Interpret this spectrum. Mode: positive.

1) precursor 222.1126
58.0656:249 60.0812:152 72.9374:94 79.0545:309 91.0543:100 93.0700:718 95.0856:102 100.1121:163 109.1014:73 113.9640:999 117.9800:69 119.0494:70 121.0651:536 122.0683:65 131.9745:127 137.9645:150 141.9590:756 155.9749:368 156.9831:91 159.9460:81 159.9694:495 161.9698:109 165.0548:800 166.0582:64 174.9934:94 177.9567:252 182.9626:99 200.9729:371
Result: The ion is C12H16NO3+. A better scan would help confirm this. Much of the strong signal is not assigned to this ion. Retention time: 254 s.
